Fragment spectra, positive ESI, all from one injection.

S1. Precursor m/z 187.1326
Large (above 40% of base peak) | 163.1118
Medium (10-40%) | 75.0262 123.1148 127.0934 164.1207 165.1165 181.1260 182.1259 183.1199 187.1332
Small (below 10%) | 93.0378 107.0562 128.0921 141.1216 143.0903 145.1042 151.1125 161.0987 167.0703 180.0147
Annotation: The ion is C10H19O3+. A better scan would help confirm this. Some main peaks are unassigned, so the spectrum may be mixed. tR 3.7 min.

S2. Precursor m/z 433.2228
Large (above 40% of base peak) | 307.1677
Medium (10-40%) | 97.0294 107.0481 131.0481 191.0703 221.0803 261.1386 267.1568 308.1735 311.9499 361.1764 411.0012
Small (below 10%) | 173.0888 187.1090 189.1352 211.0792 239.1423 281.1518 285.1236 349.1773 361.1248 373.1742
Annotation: C24H33O7+; most likely C24H32O7 as [M+H]+. No structure assigned. A better scan would help confirm this. tR 3.8 min.
Assigned peaks: 97.0294 C5H5O2+ | 107.0481 C7H7O+ | 131.0481 C9H7O+ | 191.0703 C11H11O3+ | 221.0803 C12H13O4+ | 239.1423 C17H19O+ | 267.1568 C15H23O4+ | 281.1518 C19H21O2+ | 307.1677 C21H23O2+ | 349.1773 C23H25O3+

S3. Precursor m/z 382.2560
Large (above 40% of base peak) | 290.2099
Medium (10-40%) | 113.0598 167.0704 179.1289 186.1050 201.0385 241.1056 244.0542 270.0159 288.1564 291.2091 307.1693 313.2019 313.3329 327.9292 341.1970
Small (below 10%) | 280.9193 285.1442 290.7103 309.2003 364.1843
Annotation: Ranked ion formulas (unconfirmed): C21H36NO5+ (score 0.08, explains 45%). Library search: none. tR 3.7 min.

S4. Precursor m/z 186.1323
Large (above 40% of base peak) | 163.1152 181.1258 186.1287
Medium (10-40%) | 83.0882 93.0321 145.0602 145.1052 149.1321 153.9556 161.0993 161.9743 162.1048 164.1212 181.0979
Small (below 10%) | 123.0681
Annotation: Formula: undetermined. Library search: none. tR 3.5 min.

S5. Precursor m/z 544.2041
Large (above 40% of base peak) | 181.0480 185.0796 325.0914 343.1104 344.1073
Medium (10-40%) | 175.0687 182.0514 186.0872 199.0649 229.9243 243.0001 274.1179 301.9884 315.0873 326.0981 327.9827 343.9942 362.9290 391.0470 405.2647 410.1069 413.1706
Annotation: The ion is C24H34NO13+. Class: Tannins. A better scan would help confirm this. tR 3.4 min.
Assigned peaks: 181.0480 C9H9O4+ | 185.0796 C9H13O4+ | 243.0001 C8H5NO8+• | 274.1179 C16H18O4+• | 301.9884 C10H6O11+• | 325.0914 C15H17O8+ | 326.0981 C15H18O8+• | 344.1073 C15H20O9+• | 410.1069 C18H20NO10+ | 413.1706 C19H27NO9+•

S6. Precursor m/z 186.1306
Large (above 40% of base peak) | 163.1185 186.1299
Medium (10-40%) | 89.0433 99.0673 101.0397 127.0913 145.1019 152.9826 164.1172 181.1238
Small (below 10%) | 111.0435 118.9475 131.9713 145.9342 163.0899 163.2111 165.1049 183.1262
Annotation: Low-mass fragments fit 101.0397 C8H5+. Formula: undetermined. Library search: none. tR 3.6 min.

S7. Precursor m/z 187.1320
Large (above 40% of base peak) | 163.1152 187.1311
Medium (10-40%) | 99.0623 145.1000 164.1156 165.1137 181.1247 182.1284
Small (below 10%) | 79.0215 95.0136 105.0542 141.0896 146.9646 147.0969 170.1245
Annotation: Tentative composition C10H19O3+. A better scan would help confirm this. Some main peaks are unassigned, so the spectrum may be mixed. tR 3.7 min.

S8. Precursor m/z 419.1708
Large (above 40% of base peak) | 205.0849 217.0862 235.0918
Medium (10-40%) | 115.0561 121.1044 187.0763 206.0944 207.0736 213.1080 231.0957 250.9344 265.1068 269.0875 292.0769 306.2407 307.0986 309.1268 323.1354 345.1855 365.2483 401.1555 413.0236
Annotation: C22H27O8+; most likely C22H26O8 as [M+H]+. No structure assigned. Some main peaks are unassigned, so the spectrum may be mixed. tR 3.8 min.

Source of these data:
Mass spectrometer: maXis
Run type: blank
Data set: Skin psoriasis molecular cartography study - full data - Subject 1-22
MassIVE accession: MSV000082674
